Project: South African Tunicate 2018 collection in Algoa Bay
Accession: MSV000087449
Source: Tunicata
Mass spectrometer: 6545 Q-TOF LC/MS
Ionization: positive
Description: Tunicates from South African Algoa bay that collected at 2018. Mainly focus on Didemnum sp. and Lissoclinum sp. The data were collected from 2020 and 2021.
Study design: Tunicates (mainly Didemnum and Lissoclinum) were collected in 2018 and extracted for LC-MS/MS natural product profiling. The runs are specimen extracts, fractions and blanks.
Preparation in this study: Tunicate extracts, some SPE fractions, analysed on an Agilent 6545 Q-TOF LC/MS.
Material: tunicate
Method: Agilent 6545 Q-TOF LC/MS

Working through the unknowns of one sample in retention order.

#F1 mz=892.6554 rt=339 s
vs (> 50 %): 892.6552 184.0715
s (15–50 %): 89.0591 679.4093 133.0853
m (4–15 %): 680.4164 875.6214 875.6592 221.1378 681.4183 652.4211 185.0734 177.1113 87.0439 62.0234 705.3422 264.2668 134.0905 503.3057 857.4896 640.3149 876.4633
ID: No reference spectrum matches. Formula: undetermined. Fragments with one fitting formula: 89.0591 C4H9O2+, 87.0439 C4H7O2+. Possible markers: 89.0591 (polyethylene glycol unit).

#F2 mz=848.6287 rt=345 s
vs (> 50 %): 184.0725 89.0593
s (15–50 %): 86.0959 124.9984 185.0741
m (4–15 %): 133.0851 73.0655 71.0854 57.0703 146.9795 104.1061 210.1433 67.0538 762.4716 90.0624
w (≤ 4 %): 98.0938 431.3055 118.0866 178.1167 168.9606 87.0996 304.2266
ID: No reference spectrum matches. Formula: undetermined. Fragments with one fitting formula: 104.1061 C5H14NO+, 89.0593 C4H9O2+, 86.0959 C5H12N+, 73.0655 C4H9O+, 71.0854 C5H11+, 57.0703 C4H9+. Possible markers: 89.0593 (polyethylene glycol unit).

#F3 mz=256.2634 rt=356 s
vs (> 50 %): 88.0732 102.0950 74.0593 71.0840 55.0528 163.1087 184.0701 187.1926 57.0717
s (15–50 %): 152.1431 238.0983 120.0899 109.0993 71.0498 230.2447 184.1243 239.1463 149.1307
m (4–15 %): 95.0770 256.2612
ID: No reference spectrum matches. Formula: undetermined. Fragments with one fitting formula: 74.0593 C3H8NO+, 71.0498 C4H7O+.

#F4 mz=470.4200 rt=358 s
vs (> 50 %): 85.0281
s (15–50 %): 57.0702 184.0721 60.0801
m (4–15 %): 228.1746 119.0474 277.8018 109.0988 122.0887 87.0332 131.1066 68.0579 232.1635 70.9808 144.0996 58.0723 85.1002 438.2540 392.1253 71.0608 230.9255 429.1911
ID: Fragment formulas: 85.0281 C4H5O2+, 60.0801 C3H10N+, 57.0702 C4H9+. Probably CAR 21:0, C28H55NO4, as [M+H]+. Confidence 0.74.

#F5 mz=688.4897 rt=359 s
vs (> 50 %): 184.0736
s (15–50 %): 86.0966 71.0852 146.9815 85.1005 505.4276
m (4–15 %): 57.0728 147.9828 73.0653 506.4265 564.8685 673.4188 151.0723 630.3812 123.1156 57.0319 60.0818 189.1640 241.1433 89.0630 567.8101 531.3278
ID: Fragments: 86.0966 C5H12N+, 71.0852 C5H11+. Ion C37H71NO8P+, likely [M+H]+ of C37H70NO8P; structure open. Likely class: Glycerophospholipids. Confidence 0.81.

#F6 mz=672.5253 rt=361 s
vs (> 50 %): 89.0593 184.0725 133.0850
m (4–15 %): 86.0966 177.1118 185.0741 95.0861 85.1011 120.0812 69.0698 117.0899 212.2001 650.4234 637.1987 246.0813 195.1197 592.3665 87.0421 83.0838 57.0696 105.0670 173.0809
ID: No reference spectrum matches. Formula: undetermined. Fragments with one fitting formula: 120.0812 C8H10N+, 95.0861 C7H11+, 89.0593 C4H9O2+, 86.0966 C5H12N+, 85.1011 C6H13+, 69.0698 C5H9+, 57.0696 C4H9+. Possible markers: 89.0593 (polyethylene glycol unit).

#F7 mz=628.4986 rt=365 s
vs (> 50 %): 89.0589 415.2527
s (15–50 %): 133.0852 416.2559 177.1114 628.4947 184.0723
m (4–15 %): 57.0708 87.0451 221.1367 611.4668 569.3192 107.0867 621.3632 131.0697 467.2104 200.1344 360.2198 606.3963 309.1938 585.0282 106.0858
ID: Ion C32H70NO10+, likely [M+NH4]+ of C32H66O10; structure open. Confidence 0.75.
Possible structures for C32H66O10 [M+NH4]+ (probability): CCCCCCCCCCCCCCOCCOCCOCCOCCOCCOCCOCCOCCOCCO 0.28 | CCCCCCCCCCCCC(C)OCCOCCOCCOCCOCCOCCOCCOCCOCCO (in silico) 0.04 | something else 0.68

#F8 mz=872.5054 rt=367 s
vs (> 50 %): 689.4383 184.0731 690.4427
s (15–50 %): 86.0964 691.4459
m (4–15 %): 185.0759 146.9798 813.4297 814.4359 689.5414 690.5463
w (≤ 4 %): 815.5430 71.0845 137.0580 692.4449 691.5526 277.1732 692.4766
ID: Tentative composition C46H76NNaO11P+. Confidence 0.65.

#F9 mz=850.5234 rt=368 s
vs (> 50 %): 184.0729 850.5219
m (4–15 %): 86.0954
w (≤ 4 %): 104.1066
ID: Tentative composition C46H77NO11P+. Confidence 0.82.

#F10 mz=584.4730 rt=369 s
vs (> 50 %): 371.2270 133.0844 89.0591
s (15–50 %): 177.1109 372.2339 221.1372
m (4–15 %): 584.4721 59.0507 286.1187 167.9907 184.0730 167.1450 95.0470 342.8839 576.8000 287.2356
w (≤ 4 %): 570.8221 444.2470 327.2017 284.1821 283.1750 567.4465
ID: Tentatively CCCCCCCCCCCCCCOCCOCCOCCOCCOCCOCCOCCOCCO or a related isomer (C30H62O9, [M+NH4]+). Likely class: Organooxygen compounds. A better scan would help confirm this. Confidence 0.55.
Possible structures for C30H62O9 [M+NH4]+ (probability): CCCCCCCCCCCCCCOCCOCCOCCOCCOCCOCCOCCOCCO 0.55 | something else 0.45

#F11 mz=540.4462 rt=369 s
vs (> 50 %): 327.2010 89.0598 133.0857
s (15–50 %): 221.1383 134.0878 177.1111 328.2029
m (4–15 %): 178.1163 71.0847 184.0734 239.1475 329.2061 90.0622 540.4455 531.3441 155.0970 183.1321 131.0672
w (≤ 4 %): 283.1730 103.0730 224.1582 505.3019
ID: Assigned ions: 327.2010 C14H31O8+, 239.1475 C10H23O6+, 71.0847 C5H11+. Tentatively CCCCCCCCCCCCCCOCCOCCOCCOCCOCCOCCOCCO or a related isomer (C28H58O8, [M+NH4]+). Likely class: Organooxygen compounds. Confidence 0.57.
Possible structures for C28H58O8 [M+NH4]+ (probability): CCCCCCCCCCCCCCOCCOCCOCCOCCOCCOCCOCCO 0.57 | something else 0.43

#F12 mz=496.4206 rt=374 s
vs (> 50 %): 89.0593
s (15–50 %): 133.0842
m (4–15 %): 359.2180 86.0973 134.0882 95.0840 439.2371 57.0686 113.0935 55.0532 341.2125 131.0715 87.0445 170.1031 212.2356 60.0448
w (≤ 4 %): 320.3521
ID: Assigned ions: 87.0445 C4H7O2+, 55.0532 C4H7+. Tentative composition C26H58NO7+. Confidence 0.55.
Possible structures for C26H54O7 [M+NH4]+ (probability): 3,6,9,12,15,18-Hexaoxadotriacontan-1-ol, CCCCCCCCCCCCCCOCCOCCOCCOCCOCCOCCO 0.14 | something else 0.86

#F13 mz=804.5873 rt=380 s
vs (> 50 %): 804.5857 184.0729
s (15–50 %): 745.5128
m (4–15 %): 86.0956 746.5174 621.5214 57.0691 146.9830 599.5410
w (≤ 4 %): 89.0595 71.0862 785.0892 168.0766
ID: Assigned ions: 745.5128 C42H75NaO7P+, 86.0956 C5H12N+, 57.0691 C4H9+. Tentative composition C45H84NNaO7P+. Likely class: Glycerophospholipids. Confidence 0.81.

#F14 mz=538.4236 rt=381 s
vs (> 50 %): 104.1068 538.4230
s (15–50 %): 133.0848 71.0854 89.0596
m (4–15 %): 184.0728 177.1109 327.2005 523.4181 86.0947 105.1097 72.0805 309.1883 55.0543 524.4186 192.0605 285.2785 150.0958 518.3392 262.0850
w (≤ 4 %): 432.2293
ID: Peaks explained: 104.1068 C5H14NO+, 72.0805 C4H10N+, 71.0854 C5H11+. Ion C28H61NO6P+, likely [M+H]+ of C28H60NO6P; structure open. Likely class: Glycerophospholipids. Confidence 0.88.
Possible structures for C28H60NO6P [M+H]+ (probability): CC(C)CCCC(C)CCCC(C)CCCC(C)CCC(OP(=O)([O-])OCC[N+](C)(C)C)C(O)CO 0.06 | CCCCCCCCCCCCCCCCCCOCC(COP(=O)([O-])OCC[N+](C)(C)C)OCC 0.05 | CC(C)CCCC(C)CCCC(C)CCCC(C)CCOCC(O)COP(=O)([O-])OCC[N+](C)(C)C (in silico) 0.03 | something else 0.86

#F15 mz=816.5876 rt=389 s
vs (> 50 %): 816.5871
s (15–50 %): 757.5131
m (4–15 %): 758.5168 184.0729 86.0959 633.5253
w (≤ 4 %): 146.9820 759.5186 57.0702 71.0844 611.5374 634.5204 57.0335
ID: Fragments: 757.5131 C43H75NaO7P+, 633.5253 C43H69O3+, 86.0959 C5H12N+. Tentative composition C46H84NNaO7P+. Confidence 0.66.
